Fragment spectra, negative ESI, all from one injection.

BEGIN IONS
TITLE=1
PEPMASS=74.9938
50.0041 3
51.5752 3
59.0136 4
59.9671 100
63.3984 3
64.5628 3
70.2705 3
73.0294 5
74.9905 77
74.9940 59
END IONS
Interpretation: Reads as inorganic or metal-containing ion. (p = 0.65) The spectrum may be mixed. RT 15.2 min. Energy setting: 40.

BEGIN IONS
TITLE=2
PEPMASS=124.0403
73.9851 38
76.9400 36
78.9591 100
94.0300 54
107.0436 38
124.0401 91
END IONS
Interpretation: Tentative composition C6H6NO2-. Much of the strong signal is not assigned to this ion. The spectrum may be mixed. RT 15.2 min. Energy setting: 40.

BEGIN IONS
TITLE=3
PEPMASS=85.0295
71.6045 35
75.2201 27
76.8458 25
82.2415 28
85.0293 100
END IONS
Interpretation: Composition C4H5O2-; not identified further. Possibly formed in the source. RT 15.3 min. Energy setting: 40.

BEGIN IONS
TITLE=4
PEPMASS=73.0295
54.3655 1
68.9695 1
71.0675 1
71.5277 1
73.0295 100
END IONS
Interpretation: Tentative composition C3H5O2-. Possibly formed in the source. RT 15.3 min. Energy setting: 40.

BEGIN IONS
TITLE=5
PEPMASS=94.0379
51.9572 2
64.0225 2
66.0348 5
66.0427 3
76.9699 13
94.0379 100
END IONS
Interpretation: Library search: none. Formula: undetermined. Neutral losses: CO to 66.0427. RT 15.3 min. Energy setting: 40.

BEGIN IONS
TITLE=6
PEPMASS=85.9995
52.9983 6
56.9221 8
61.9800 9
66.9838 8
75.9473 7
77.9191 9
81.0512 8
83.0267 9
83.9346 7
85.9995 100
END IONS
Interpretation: Reads as inorganic or metal-containing ion. (p = 0.65). RT 15.3 min. Energy setting: 40.

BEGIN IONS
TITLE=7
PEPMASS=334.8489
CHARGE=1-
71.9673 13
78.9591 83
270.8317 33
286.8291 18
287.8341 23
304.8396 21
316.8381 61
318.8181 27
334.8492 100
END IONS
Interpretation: Reads as inorganic or metal-containing ion. (p = 0.80). RT 15.4 min. Energy setting: 40.

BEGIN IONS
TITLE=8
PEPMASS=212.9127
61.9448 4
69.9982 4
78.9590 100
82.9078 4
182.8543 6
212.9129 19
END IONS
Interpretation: Reads as inorganic or metal-containing ion. (p = 0.65). RT 15.4 min. Energy setting: 40.

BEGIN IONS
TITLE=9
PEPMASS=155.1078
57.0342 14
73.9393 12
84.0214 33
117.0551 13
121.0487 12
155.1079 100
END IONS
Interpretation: Likely formula C9H16O2 ([M-H]-, ion C9H15O2-). (p = 0.83). RT 15.4 min. Energy setting: 40.
Peaks:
- 155.1079: C9H15O2- precursor
- 57.0342: C3H5O-
Ranked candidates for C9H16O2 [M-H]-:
- 2,4-Nonanedione, CCCCCC(=O)CC(C)=O (0.19)
- something else (0.81)

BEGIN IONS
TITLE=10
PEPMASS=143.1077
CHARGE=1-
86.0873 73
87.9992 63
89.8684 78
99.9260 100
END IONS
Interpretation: Tentative composition C8H15O2-. Much of the strong signal is not assigned to this ion. RT 15.5 min. Energy setting: 40.

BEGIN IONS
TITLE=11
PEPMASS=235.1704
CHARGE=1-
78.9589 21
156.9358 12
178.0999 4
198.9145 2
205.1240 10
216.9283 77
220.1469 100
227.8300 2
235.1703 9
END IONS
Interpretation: [M-H]- of C15H24O2; best candidate, uncertain: 2,6-di-tert-butyl-4-methoxyphenol, COc1cc(C(C)(C)C)c(O)c(C(C)(C)C)c1. The spectrum may be mixed. RT 15.6 min. Energy setting: 40.

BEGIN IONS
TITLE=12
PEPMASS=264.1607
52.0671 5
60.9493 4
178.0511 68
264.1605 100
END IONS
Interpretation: Likely formula C15H23NO3 ([M-H]-, ion C15H22NO3-). (p = 0.79). RT 15.7 min. Energy setting: 40.
Peaks:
- 264.1605: C15H22NO3- precursor
- 178.0511: C9H8NO3-

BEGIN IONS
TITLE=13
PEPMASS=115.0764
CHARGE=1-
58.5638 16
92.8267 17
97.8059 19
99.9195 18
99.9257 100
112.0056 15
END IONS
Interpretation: Tentative composition C6H11O2-. Much of the strong signal is not assigned to this ion. RT 15.7 min. Energy setting: 40.

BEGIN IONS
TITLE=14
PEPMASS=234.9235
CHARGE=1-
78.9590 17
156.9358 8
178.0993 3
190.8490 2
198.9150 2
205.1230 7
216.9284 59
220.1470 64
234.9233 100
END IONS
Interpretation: Reads as inorganic or metal-containing ion. (p = 0.80) The spectrum may be mixed. RT 15.7 min. Energy setting: 40.

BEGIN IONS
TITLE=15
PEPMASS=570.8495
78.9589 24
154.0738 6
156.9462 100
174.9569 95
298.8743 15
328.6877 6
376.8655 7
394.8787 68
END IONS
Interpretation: Reads as inorganic or metal-containing ion. (p = 0.80). RT 15.7 min. Energy setting: 40.

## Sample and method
Mass spectrometer: Thermo Q Exactive HF-X Orbitrap
Run details: method: negative ion data-dependent MS/MS; run type: pooled QC; chromatography: HILIC; SeQuant ZIC- pHILIC (150 x 2.1mm,5um); material: Blood (serum)
Study: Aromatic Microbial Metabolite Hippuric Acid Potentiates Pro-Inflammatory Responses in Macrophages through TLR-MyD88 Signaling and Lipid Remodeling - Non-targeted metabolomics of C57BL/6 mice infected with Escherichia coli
